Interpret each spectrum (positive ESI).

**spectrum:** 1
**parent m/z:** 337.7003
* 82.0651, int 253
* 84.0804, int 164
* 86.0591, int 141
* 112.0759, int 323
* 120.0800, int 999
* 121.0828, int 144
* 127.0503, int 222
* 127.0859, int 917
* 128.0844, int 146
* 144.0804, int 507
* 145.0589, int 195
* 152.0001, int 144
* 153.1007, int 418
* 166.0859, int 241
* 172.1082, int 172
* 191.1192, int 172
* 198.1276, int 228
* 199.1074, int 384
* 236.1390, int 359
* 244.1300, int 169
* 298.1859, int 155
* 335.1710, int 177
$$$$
Low-mass fragments fit 120.0800 C8H10N+, 112.0759 C6H10NO+, 86.0591 C4H8NO+, 84.0804 C5H10N+, 82.0651 C5H8N+. Possible markers: 120.0800 (phenylalanine immonium), 84.0804 (lysine or pipecolate immonium). RT 1.2 min.

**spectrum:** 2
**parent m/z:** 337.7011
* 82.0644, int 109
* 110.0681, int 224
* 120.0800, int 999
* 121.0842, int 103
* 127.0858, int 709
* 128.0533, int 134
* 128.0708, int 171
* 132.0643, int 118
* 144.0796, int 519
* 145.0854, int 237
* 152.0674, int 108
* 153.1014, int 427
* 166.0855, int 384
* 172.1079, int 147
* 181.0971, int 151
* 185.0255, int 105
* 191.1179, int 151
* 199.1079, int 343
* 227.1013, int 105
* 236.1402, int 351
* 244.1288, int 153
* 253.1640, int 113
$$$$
Low-mass fragments fit 132.0643 C5H10NO3+, 128.0708 C6H10NO2+, 120.0800 C8H10N+, 82.0644 C5H8N+. Possible markers: 120.0800 (phenylalanine immonium). RT 1.2 min.

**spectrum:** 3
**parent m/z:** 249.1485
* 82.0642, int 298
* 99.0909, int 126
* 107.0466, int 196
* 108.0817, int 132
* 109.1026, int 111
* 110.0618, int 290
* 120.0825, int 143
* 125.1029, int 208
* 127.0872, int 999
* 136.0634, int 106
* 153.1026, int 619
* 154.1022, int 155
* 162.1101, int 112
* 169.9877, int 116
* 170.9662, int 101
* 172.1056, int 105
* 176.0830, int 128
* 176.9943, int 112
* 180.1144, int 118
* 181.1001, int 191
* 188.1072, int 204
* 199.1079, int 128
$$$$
Low-mass fragments fit 127.0872 C6H11N2O+, 99.0909 C5H11N2+, 82.0642 C5H8N+. RT 1.3 min.

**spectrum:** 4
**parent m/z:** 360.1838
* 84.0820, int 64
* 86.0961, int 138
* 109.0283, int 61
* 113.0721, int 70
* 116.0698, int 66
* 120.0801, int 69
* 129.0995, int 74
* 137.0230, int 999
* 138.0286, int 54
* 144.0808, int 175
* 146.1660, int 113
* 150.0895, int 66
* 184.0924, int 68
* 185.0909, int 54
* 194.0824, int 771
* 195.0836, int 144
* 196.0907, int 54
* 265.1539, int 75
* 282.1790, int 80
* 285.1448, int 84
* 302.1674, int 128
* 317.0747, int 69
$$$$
Low-mass fragments fit 146.1660 C7H20N3+, 144.0808 C10H10N+, 120.0801 C8H10N+, 116.0698 C5H10NO2+, 86.0961 C5H12N+. RT 1.4 min.

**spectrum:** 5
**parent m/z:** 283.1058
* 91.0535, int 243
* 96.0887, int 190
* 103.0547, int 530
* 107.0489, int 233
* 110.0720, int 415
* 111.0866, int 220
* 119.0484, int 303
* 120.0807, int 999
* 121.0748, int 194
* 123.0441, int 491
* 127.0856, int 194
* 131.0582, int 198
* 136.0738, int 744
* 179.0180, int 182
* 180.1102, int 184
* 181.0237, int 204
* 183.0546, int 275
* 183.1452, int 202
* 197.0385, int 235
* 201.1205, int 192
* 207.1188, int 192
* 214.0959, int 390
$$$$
[M+Na]+ of C14H16N2O3; probably cyclo(tyrosyl-prolyl), O=C1NC(Cc2ccc(O)cc2)C(=O)N2CCCC12 or a near isomer. This ion alone may not settle the call. (p = 0.81). RT 1.4 min.
Peak formulas, by exact mass: 214.0959 = C12H15NaO2+•; 183.0546 = C11H7N2O+; 136.0738 = C6H11NNaO+; 131.0582 = C6H8N2Na+; 127.0856 = C6H11N2O+; 123.0441 = C7H7O2+; 120.0807 = C8H10N+; 119.0484 = C8H7O+; 107.0489 = C7H7O+; 103.0547 = C8H7+; 91.0535 = C7H7+

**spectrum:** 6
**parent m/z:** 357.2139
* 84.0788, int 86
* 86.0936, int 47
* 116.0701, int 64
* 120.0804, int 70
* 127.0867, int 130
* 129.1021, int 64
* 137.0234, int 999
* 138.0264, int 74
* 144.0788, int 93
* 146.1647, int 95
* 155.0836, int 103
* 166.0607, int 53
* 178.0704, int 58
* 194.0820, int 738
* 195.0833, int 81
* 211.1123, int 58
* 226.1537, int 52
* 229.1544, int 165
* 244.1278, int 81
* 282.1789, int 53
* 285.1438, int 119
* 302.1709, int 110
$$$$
Low-mass fragments fit 146.1647 C7H20N3+, 127.0867 C6H11N2O+, 120.0804 C8H10N+, 116.0701 C5H10NO2+. RT 1.5 min.

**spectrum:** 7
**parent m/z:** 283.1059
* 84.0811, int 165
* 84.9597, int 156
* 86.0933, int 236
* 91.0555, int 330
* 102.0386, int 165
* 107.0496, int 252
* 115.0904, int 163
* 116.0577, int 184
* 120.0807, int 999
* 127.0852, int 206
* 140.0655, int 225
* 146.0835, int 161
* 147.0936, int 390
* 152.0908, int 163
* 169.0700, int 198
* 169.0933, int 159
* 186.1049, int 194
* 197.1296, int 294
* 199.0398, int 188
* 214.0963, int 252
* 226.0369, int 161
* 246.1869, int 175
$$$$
The ion is C14H16N2NaO3+. This ion alone may not settle the call. RT 1.5 min.

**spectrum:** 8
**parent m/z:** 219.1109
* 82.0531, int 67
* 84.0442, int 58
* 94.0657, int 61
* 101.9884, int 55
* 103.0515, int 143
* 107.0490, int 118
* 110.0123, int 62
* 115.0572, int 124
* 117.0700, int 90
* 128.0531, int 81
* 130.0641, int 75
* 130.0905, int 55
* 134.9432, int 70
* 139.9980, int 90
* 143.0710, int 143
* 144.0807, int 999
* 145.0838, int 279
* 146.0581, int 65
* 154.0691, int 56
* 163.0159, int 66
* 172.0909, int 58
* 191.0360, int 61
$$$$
Low-mass fragments fit 144.0807 C10H10N+, 143.0710 C7H11O3+, 130.0641 C9H8N+, 94.0657 C6H8N+, 84.0442 C4H6NO+. RT 1.6 min.

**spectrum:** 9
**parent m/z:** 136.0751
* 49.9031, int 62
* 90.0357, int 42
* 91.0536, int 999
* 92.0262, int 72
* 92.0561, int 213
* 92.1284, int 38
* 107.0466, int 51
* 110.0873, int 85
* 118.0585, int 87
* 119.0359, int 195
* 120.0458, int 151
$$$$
Ion formula probably C8H10NO+. (p = 0.62). RT 1.6 min.
Peak formulas, by exact mass: 91.0536 = C7H7+ (loss of CH3NO)

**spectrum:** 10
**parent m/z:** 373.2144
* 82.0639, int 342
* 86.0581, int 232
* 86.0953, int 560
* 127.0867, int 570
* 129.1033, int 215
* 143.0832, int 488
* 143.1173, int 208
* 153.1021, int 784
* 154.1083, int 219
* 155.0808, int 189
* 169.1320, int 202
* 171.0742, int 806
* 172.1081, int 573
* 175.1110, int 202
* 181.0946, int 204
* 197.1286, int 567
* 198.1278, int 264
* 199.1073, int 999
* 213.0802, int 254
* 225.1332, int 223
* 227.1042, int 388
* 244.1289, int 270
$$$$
Low-mass fragments fit 127.0867 C6H11N2O+, 86.0953 C5H12N+. Possible markers: 86.0953 (leucine or isoleucine immonium). RT 1.7 min.

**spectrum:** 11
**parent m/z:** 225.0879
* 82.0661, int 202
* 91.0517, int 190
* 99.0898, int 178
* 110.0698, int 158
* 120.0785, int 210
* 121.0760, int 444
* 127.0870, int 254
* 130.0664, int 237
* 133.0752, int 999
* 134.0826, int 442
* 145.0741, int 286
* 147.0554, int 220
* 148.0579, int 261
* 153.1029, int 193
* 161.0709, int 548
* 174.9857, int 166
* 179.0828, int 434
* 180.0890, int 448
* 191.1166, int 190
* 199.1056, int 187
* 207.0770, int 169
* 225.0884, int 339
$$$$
Ion formula probably C10H13N2O4+. A better scan would help confirm this. RT 1.7 min.

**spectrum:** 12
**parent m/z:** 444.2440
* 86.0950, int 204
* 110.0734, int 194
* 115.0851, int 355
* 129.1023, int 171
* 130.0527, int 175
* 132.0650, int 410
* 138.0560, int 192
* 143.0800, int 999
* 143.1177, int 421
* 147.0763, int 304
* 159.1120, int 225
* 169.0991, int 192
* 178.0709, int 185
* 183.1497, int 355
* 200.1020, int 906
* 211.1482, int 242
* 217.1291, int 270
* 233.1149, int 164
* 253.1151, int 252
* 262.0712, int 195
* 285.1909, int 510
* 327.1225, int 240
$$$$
Low-mass fragments fit 147.0763 C5H11N2O3+, 132.0650 C5H10NO3+, 129.1023 C6H13N2O+. RT 1.7 min.

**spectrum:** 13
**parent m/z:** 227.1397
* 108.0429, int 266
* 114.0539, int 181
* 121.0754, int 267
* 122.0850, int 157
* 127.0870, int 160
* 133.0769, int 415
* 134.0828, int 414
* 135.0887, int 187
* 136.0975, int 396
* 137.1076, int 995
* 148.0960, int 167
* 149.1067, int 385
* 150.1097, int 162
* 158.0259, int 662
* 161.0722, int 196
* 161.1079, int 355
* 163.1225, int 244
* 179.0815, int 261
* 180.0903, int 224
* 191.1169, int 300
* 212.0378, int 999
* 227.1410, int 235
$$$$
Ion C11H19N2O3+, likely [M+H]+ of C11H18N2O3; structure open. (p = 0.89). RT 1.7 min.
Peak formulas, by exact mass: 227.1410 = C11H19N2O3+ (precursor); 191.1169 = C11H15N2O+ (loss of 2 H2O); 179.0815 = C9H11N2O2+ (loss of C2H8O); 163.1225 = C10H15N2+ (loss of CH2O2 + H2O); 161.1079 = C10H13N2+ (loss of CH6O3); 149.1067 = C9H13N2+ (loss of C2H6O3); 148.0960 = C6H14NO3+ (loss of C5H5N); 137.1076 = C8H13N2+ (loss of C3H6O3); 136.0975 = C5H14NO3+ (loss of C6H5N); 134.0828 = C8H10N2+•; 127.0870 = C6H11N2O+; 121.0754 = C7H9N2+; 114.0539 = C5H8NO2+

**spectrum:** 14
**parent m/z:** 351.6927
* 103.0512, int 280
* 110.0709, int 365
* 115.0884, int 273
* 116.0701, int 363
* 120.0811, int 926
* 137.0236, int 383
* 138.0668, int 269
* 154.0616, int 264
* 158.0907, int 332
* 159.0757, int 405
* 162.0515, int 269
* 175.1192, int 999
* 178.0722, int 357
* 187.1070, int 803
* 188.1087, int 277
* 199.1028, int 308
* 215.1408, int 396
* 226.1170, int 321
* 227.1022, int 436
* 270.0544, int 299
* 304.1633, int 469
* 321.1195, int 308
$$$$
Low-mass fragments fit 120.0811 C8H10N+, 116.0701 C5H10NO2+, 110.0709 C5H8N3+. Possible markers: 120.0811 (phenylalanine immonium), 110.0709 (histidine immonium). RT 1.8 min.

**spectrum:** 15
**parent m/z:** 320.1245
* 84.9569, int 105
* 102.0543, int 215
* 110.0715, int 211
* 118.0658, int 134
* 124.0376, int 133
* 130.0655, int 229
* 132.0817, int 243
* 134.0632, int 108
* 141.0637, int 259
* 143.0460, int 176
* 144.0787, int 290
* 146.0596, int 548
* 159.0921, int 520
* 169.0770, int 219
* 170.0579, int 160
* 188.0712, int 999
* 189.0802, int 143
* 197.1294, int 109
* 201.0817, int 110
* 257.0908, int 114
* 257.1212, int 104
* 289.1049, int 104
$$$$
Ion C15H18N3O5+, likely [M+H]+ of C15H17N3O5; structure open. Likely class: Carboxylic acids and derivatives. (p = 0.87). RT 1.8 min.
Possible structures for C15H17N3O5 [M+H]+ (probability): 15% O=C(CCC(=O)NC(Cc1c[nH]c2ccccc12)C(=O)O)NO; 8% aspartyltryptophan, NC(CC(=O)O)C(=O)NC(Cc1c[nH]c2ccccc12)C(=O)O; 7% Tryptophyl-Aspartate, NC(Cc1c[nH]c2ccccc12)C(=O)NC(CC(=O)O)C(=O)O; 6% COC(=O)NCC(=O)NC(Cc1c[nH]c2ccccc12)C(=O)O; 6% NC(CC(=O)NC(Cc1c[nH]c2ccccc12)C(=O)O)C(=O)O; 58% none of these
Peak formulas, by exact mass: 289.1049 = C14H15N3O4+•; 257.0908 = C14H13N2O3+ (loss of CH5NO2); 188.0712 = C11H10NO2+; 170.0579 = C8H10O4+•; 159.0921 = C10H11N2+; 146.0596 = C9H8NO+; 130.0655 = C9H8N+; 118.0658 = C8H8N+; 110.0715 = C5H8N3+; 102.0543 = C4H8NO2+

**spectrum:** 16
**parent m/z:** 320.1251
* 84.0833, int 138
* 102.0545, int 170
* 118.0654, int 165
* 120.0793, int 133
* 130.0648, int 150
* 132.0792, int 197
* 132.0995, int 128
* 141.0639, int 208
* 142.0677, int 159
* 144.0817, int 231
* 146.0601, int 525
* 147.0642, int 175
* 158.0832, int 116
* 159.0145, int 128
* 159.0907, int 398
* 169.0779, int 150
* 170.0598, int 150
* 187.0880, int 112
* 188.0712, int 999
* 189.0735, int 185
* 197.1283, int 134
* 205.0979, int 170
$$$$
Ion C15H18N3O5+, likely [M+H]+ of C15H17N3O5; structure open. Likely class: Carboxylic acids and derivatives. (p = 0.83). RT 1.8 min.
Possible structures for C15H17N3O5 [M+H]+ (probability): 19% O=C(CCC(=O)NC(Cc1c[nH]c2ccccc12)C(=O)O)NO; 9% Tryptophyl-Aspartate, NC(Cc1c[nH]c2ccccc12)C(=O)NC(CC(=O)O)C(=O)O; 8% aspartyltryptophan, NC(CC(=O)O)C(=O)NC(Cc1c[nH]c2ccccc12)C(=O)O; 7% NC(CC(=O)NC(Cc1c[nH]c2ccccc12)C(=O)O)C(=O)O; 6% COC(=O)NCC(=O)NC(Cc1c[nH]c2ccccc12)C(=O)O; 51% none of these
Peak formulas, by exact mass: 205.0979 = C11H13N2O2+; 188.0712 = C11H10NO2+; 170.0598 = C11H8NO+; 159.0907 = C10H11N2+; 158.0832 = C10H10N2+•; 146.0601 = C9H8NO+; 130.0648 = C9H8N+; 118.0654 = C8H8N+; 102.0545 = C4H8NO2+

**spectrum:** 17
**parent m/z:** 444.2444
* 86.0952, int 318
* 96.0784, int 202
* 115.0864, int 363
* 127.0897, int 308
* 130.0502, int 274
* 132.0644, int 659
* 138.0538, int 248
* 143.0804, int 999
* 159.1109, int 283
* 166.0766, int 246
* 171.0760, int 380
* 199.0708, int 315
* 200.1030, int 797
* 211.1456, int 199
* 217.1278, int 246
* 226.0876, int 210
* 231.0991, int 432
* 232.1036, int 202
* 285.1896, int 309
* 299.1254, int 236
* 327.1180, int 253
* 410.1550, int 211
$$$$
Low-mass fragments fit 171.0760 C7H11N2O3+, 132.0644 C5H10NO3+, 130.0502 C5H8NO3+, 115.0864 C5H11N2O+. RT 1.8 min.

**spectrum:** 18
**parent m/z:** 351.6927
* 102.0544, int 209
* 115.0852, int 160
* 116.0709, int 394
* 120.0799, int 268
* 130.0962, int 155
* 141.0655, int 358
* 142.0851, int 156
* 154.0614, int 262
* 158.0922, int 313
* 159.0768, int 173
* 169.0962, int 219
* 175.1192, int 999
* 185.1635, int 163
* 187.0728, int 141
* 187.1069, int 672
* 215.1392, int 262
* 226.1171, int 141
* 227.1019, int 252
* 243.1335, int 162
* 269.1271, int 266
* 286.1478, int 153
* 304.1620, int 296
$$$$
Low-mass fragments fit 141.0655 C6H9N2O2+, 120.0799 C8H10N+, 116.0709 C5H10NO2+, 102.0544 C4H8NO2+. Possible markers: 120.0799 (phenylalanine immonium). RT 1.8 min.

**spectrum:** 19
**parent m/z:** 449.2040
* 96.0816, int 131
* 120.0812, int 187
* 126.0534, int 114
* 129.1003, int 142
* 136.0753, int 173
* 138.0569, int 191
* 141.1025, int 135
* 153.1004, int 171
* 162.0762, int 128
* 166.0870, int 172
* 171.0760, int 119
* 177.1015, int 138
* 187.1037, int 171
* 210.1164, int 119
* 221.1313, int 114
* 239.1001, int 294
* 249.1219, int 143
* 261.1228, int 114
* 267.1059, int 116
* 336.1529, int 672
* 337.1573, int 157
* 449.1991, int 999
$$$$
Low-mass fragments fit 171.0760 C7H11N2O3+, 166.0870 C9H12NO2+, 141.1025 C7H13N2O+, 120.0812 C8H10N+, 96.0816 C6H10N+. Possible markers: 120.0812 (phenylalanine immonium). RT 1.9 min.

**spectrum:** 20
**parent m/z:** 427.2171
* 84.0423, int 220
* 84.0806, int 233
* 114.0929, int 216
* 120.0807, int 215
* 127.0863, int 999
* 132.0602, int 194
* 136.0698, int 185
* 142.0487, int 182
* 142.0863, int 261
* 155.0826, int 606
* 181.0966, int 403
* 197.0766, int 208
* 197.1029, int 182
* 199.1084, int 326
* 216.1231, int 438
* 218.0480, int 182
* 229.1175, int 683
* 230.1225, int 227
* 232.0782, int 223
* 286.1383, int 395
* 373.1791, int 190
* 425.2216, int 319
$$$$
Low-mass fragments fit 142.0863 C7H12NO2+, 120.0807 C8H10N+, 84.0806 C5H10N+. Possible markers: 120.0807 (phenylalanine immonium), 84.0806 (lysine or pipecolate immonium). RT 2.0 min.

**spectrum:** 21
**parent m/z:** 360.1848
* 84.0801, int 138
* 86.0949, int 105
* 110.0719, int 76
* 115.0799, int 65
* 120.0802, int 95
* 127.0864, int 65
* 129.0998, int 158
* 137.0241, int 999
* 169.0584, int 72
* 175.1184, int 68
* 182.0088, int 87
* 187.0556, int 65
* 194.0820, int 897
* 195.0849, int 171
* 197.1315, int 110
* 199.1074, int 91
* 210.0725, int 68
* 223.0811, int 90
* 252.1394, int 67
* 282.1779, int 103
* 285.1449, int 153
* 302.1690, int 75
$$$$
Low-mass fragments fit 120.0802 C8H10N+, 84.0801 C5H10N+. RT 2.0 min.

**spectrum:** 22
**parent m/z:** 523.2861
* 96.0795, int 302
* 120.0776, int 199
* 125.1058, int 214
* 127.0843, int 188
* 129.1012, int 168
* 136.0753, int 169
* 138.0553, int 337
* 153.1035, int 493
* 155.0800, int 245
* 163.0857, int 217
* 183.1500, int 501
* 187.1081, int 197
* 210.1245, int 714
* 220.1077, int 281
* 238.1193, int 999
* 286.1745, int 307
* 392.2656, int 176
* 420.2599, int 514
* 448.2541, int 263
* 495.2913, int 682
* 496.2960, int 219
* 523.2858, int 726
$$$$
Losses from the precursor: CO to 495.2913, C2H5NO2 to 448.2541. Low-mass fragments fit 138.0553 C7H8NO2+. RT 2.1 min.

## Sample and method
Listed for the study as a whole: Staphylococcus aureus, Staphylococcus haemolyticus, Acinetobacter pittii, Pantoea conspicua
Acquired on: maXis
Sample: method: C18 reversed phase, positive mode, maXis Impact; material: bacterial isolate extract; extract: 50% methanol
Data set: Metabolome vs Metagenome Project
Tags: Bacteria, ISS
MassIVE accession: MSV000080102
